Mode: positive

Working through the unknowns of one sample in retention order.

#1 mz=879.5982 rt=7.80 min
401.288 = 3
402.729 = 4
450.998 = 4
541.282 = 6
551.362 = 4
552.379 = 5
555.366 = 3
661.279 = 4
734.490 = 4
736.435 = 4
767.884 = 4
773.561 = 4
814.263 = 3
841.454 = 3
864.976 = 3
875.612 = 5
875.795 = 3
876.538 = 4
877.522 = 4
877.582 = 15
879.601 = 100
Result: Ion formula probably C44H88NaO15+. Another ion of the same compound would help confirm this.

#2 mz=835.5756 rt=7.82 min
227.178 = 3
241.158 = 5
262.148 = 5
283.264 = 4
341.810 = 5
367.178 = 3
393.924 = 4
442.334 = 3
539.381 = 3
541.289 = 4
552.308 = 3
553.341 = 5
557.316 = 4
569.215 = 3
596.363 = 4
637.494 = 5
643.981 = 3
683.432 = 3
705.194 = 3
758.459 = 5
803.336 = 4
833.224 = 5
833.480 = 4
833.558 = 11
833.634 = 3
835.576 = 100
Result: Ion formula probably C42H84NaO14+. Another ion of the same compound would help confirm this.

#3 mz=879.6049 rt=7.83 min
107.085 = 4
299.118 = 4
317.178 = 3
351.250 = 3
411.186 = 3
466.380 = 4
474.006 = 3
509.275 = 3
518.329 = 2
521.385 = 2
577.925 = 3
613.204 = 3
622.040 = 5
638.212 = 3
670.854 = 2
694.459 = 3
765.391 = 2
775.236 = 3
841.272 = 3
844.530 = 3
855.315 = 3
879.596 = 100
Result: Ion formula probably C44H88NaO15+. Another ion of the same compound would help confirm this.

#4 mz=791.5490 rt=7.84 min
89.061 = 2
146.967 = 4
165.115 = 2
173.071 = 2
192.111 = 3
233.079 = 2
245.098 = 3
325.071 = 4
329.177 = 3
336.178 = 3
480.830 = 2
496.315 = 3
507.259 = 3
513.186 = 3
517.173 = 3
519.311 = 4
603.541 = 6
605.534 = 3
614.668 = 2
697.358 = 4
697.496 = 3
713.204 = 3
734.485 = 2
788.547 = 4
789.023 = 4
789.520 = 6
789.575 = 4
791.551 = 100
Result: Ion formula C40H80NaO13+; adduct and structure open. Another ion of the same compound would help confirm this.

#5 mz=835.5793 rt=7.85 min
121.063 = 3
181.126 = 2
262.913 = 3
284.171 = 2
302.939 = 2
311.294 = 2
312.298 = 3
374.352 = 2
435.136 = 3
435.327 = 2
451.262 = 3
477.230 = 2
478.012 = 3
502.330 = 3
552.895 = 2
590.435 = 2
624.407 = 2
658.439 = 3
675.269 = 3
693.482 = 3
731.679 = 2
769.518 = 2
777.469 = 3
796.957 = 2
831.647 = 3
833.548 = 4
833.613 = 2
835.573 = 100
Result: Ion formula probably C42H84NaO14+. Another ion of the same compound would help confirm this.

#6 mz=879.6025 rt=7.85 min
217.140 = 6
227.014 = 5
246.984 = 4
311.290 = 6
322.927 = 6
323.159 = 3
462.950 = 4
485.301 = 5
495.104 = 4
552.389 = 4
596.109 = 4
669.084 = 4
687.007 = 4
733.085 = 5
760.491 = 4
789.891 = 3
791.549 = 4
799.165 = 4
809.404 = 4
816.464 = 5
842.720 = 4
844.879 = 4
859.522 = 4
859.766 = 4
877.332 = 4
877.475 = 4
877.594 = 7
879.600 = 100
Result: Ion formula probably C44H88NaO15+. Another ion of the same compound would help confirm this.

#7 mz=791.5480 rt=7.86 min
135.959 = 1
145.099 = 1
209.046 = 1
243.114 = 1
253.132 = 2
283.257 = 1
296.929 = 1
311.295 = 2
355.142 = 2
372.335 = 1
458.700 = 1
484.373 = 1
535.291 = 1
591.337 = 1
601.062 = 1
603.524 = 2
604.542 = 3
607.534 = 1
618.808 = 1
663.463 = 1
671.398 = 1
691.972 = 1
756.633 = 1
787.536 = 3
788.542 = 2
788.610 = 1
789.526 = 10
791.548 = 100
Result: Ion formula C40H80NaO13+; adduct and structure open. Another ion of the same compound would help confirm this.

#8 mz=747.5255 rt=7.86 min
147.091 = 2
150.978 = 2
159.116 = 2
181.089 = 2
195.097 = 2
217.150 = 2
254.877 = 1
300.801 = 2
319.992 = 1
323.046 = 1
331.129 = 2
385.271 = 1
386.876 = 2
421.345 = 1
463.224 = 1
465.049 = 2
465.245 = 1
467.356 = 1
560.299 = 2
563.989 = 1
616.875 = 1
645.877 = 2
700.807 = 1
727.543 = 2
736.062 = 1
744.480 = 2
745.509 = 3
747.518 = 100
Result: Ion formula probably C38H76NaO12+. A better scan would help confirm this.

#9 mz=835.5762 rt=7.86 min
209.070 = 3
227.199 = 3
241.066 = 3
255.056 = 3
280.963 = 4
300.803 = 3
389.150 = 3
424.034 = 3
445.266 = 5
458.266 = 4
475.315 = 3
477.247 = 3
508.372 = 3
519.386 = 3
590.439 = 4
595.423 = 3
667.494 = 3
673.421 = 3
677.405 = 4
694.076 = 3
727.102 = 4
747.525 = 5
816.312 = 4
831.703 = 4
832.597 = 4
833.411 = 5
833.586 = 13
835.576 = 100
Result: Ion formula probably C42H84NaO14+. Another ion of the same compound would help confirm this.

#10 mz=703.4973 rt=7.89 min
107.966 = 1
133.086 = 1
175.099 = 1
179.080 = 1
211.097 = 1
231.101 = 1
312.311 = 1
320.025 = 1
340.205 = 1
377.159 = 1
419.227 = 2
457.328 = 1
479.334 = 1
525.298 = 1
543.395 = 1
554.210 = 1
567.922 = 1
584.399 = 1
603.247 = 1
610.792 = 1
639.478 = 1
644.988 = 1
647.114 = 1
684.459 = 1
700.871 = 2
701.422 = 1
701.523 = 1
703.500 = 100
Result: Ion formula probably C36H72NaO11+. A better scan would help confirm this.

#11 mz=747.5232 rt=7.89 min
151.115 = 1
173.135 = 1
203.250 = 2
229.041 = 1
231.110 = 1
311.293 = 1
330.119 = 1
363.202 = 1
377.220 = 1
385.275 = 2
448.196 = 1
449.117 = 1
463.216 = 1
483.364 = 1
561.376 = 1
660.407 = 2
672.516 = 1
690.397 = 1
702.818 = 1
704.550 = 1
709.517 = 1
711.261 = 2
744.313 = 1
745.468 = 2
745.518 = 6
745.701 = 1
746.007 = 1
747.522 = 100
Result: Ion formula probably C38H76NaO12+. A better scan would help confirm this.

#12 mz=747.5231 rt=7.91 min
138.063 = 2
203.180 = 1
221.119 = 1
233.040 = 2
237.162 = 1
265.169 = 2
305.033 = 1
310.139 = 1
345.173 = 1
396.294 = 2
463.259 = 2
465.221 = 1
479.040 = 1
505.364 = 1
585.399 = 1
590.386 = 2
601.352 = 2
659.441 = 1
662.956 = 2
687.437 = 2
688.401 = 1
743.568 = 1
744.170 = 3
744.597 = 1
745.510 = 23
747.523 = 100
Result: Ion formula probably C38H76NaO12+. A better scan would help confirm this.

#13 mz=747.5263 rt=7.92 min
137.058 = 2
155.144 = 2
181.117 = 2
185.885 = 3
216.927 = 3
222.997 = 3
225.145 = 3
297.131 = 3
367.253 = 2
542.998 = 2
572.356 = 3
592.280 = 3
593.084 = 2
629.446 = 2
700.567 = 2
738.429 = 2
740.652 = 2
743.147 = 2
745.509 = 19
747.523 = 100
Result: Ion formula probably C38H76NaO12+. A better scan would help confirm this.

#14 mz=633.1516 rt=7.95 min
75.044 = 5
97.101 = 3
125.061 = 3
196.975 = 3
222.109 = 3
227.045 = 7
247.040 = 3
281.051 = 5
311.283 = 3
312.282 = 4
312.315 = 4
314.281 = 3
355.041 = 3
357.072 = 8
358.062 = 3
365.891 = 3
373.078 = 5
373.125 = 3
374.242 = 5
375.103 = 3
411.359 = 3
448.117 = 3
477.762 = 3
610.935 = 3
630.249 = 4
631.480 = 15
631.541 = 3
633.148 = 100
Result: Low-mass fragments fit 97.101 C7H13+, 75.044 C3H7O2+. No confident formula. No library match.

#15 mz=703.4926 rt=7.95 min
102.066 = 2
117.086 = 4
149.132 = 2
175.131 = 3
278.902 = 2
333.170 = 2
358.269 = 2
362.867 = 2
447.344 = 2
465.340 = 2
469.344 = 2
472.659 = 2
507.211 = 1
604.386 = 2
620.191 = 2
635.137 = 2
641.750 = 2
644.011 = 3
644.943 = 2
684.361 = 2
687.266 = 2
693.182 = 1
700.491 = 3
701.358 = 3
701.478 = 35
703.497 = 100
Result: Ion formula probably C36H72NaO11+. A better scan would help confirm this.
